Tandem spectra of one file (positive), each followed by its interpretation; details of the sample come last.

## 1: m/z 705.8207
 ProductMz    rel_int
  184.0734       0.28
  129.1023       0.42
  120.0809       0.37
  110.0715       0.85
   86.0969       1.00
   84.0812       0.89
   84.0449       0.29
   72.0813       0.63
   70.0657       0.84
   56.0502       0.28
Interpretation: By mass alone: 120.0809 C8H10N+, 110.0715 C5H8N3+, 86.0969 C5H12N+, 84.0812 C5H10N+, 84.0449 C4H6NO+, 72.0813 C4H10N+, 70.0657 C4H8N+, 56.0502 C3H6N+. Eluted at 2.7 min.

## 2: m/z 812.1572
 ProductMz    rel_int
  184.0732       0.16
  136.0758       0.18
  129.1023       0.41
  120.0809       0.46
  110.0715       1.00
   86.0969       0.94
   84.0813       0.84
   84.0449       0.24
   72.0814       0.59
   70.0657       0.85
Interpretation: By mass alone: 120.0809 C8H10N+, 110.0715 C5H8N3+, 86.0969 C5H12N+, 84.0813 C5H10N+, 84.0449 C4H6NO+, 72.0814 C4H10N+, 70.0657 C4H8N+. Eluted at 2.7 min.

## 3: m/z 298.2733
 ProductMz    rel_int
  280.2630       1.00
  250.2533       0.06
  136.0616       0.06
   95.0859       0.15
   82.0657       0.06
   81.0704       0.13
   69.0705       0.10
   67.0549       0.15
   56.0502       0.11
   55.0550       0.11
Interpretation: A weak lead: SPB 18:2;O2, C18H35NO2, [M+H]+. Eluted at 2.8 min.
Fragment ions: m/z 280.2630 C18H34NO+; m/z 250.2533 C17H32N+; m/z 95.0859 C7H11+; m/z 82.0657 C5H8N+; m/z 81.0704 C6H9+; m/z 69.0705 C5H9+; m/z 67.0549 C5H7+; m/z 56.0502 C3H6N+; m/z 55.0550 C4H7+

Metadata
Source: Golden Syrian hamster
MS platform: Q Exactive Plus
Method: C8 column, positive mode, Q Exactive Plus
Material: spleen
Health: infected with Leishmania donovani
Treatment: antibiotics
Title: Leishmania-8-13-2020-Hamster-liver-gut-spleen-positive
